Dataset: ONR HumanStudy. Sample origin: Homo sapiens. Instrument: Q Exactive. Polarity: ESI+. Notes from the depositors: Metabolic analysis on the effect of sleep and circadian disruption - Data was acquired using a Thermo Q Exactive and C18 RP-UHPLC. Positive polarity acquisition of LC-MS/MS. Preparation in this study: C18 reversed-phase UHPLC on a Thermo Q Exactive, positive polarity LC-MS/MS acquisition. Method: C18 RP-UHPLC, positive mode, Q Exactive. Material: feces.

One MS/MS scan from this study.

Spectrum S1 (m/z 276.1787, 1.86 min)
strong (>30%): 70.0653 134.0811 135.0823 163.0751 [C10H11O2+] 163.1114 [C11H15O+] 181.0858 [C10H13O3+ (C3H13NO2 lost)] 241.1065 276.1806 [C13H26NO5+ (precursor)]
medium (5-30%): 71.0493 [C4H7O+] 72.0810 84.0807 93.0698 [C7H9+] 97.1011 [C7H13+] 99.0439 [C5H7O2+] 101.0596 [C5H9O2+] 116.0704 121.0647 [C8H9O+] 153.0909 195.1015 [C11H15O3+ (C2H11NO2 lost)] 199.0963 [C10H15O4+ (C3H11NO lost)] 211.1323 [C12H19O3+ (CH7NO2 lost)] 213.9226 223.0967 223.1322 [C13H19O3+ (2 H2O + NH3 lost)] 241.1429 [C13H21O4+ (H2O + NH3 lost)] 258.1691 [C13H24NO4+ (H2O lost)] 259.1016 259.1241
Assignment: Best ion formula, uncertain: C13H26NO5+. This scan alone may not settle the call.
